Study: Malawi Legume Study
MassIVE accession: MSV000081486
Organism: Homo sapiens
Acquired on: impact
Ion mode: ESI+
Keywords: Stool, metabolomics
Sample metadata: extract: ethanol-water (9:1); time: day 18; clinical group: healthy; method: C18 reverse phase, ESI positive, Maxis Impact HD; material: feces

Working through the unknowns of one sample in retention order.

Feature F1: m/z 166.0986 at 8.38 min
TALL, >50% | 124.087 [C6H10N3+]	166.098 [C8H12N3O+ precursor]
MEDIUM, 10-50% | 125.085	148.081
SHORT, <10% | 149.072 [C8H9N2O+]	83.061 [C4H7N2+]	97.069	138.100	155.974
Ion C8H12N3O+, likely [M+H]+ of C8H11N3O; structure open.
Candidates for C8H11N3O [M+H]+, with the chance of each: N-(2,4-diaminophenyl)acetamide, CC(=O)Nc1ccc(N)cc1N: 0.06 | CC(=O)Nc1ccc(C)c(N)n1 (in silico): 0.05 | CC(=O)Nc1nc(N)ccc1C (in silico): 0.04 | CC(=O)Nc1cc(C)cc(N)n1 (in silico): 0.04 | none of these: 0.81

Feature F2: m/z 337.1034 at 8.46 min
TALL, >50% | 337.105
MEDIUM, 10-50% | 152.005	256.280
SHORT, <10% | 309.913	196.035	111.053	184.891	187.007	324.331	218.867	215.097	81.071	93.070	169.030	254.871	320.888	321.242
Best ion formula, uncertain: C18H18NaO5+. A better scan would help confirm this.

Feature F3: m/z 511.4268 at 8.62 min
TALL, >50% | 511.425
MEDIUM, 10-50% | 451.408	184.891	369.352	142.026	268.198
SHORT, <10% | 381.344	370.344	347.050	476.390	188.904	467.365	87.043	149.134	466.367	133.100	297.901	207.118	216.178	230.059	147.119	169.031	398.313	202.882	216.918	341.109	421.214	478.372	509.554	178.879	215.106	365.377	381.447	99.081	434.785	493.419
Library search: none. No confident formula. Losses from the precursor: H2O to 493.419, H2O + NH3 to 476.390, C2H7N to 466.367, C2H4O2 to 451.408. Small ions: 99.081 C6H11O+, 87.043 C4H7O2+.

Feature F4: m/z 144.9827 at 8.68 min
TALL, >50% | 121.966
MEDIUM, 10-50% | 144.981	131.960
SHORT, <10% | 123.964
Likely inorganic or metal-containing ion.

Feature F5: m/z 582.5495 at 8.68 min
TALL, >50% | 264.267 [C18H34N+]
MEDIUM, 10-50% | 564.533 [C36H70NO3+]	565.536	265.268	546.528 [C36H68NO2+]	282.289	566.547	190.902
SHORT, <10% | 546.485	300.290 [C18H38NO2+]	80.950	331.225	371.162	85.027	252.266	579.440	81.029	244.942	279.193	309.177	387.252	82.943	376.733	516.507	541.412	149.020	162.129 [C11H16N+]	264.203	311.289	383.006	468.722	562.532	563.308	311.924	427.280	126.098
A weak lead: Cer 36:1;O3, C36H71NO4, [M+H]+.

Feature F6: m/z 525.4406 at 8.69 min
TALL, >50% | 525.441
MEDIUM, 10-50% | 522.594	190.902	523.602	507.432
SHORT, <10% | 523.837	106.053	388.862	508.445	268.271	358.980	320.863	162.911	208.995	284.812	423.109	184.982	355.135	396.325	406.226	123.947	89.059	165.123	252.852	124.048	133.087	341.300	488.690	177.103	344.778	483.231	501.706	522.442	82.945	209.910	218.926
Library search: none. No confident formula. Losses from the precursor: H2O to 507.432. Small ions: 165.123 C6H17N2O3+, 89.059 C4H9O2+.

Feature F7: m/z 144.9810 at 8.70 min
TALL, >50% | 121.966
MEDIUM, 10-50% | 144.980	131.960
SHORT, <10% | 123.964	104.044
Likely inorganic or metal-containing ion. A better scan would help confirm this.

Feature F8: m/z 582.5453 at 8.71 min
TALL, >50% | 264.269 [C18H34N+]	564.534 [C36H70NO3+]
MEDIUM, 10-50% | 565.536	265.270	566.540
SHORT, <10% | 282.283	252.272	546.523 [C36H68NO2+]
A weak lead: Cer 36:1;O3, C36H71NO4, [M+H]+. A better scan would help confirm this.

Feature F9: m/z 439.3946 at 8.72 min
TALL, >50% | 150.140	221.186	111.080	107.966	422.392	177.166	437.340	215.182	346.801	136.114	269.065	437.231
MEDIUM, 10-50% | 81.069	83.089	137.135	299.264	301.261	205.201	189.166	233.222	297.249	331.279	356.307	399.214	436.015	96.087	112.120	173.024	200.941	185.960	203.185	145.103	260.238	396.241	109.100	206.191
Best ion formula, uncertain: C31H51O+. A better scan would help confirm this.

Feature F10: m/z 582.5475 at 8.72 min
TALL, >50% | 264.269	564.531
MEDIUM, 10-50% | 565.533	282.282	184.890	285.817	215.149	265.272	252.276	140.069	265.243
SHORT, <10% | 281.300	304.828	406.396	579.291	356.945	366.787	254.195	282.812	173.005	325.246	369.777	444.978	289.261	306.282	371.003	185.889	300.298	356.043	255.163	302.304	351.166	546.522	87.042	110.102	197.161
Probably Cer 36:1;O3, C36H71NO4, as [M+H]+.

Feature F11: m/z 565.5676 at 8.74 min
TALL, >50% | 282.281 [C18H36NO+]
MEDIUM, 10-50% | 310.311 [C20H40NO+]	565.562 [C36H73N2O2+ precursor]	281.294 [C18H37N2+]	283.282	162.905	563.380	265.269	327.344	299.297 [C19H39O2+]	312.321
SHORT, <10% | 446.714	562.363	302.837	350.808	563.336	548.527	158.971	311.271 [C18H35N2O2+]	562.486	226.953	311.303 [C19H39N2O+]	264.268 [C18H34N+]	397.811	452.978	298.272 [C18H36NO2+]	309.330	311.177	423.350	525.351	355.185	280.273	300.285	343.185	352.800	424.741
Best ion formula, uncertain: C36H73N2O2+.
Candidates for C36H72N2O2 [M+H]+, with the chance of each: N-[2-(hexadecanoylamino)ethyl]octadecanamide, CCCCCCCCCCCCCCCCCC(=O)NCCNC(=O)CCCCCCCCCCCCCCC: 0.32 | N-[4-(hexadecanoylamino)butyl]hexadecanamide, CCCCCCCCCCCCCCCC(=O)NCCCCNC(=O)CCCCCCCCCCCCCCC: 0.13 | none of these: 0.55

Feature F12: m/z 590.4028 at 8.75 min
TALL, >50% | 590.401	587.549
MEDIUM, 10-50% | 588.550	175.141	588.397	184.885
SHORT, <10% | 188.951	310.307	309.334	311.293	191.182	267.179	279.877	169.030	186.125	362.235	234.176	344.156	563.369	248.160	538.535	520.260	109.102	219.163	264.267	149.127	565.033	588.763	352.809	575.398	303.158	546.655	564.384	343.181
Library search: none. No confident formula. Small ions: 149.127 C6H17N2O2+, 109.102 C8H13+.

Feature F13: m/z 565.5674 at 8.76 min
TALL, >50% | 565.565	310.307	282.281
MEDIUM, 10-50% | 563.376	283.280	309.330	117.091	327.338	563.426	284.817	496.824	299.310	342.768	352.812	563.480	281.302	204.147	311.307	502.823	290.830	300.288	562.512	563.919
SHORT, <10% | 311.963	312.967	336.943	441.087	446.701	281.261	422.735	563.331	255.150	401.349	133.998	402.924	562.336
Best ion formula, uncertain: C36H73N2O2+. Much of the strong signal is not assigned to this ion.

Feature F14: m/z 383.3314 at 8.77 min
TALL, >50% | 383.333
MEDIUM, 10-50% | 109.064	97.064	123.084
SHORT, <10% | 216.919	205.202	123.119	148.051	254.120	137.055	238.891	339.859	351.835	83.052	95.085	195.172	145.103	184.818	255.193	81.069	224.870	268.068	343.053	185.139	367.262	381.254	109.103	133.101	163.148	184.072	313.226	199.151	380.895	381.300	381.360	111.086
Best ion formula, uncertain: C27H43O+.

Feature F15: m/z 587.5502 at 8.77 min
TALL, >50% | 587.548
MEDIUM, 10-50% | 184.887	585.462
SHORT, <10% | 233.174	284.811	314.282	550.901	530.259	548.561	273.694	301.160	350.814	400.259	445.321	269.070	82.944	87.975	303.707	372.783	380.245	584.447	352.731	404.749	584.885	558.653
Best ion formula, uncertain: C36H72N2NaO2+. This ion alone may not settle the call.

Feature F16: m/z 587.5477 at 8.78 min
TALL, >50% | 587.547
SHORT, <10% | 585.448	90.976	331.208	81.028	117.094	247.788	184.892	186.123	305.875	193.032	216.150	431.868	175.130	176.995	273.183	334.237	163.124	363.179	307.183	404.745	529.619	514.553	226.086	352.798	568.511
Best ion formula, uncertain: C36H72N2NaO2+. This ion alone may not settle the call.
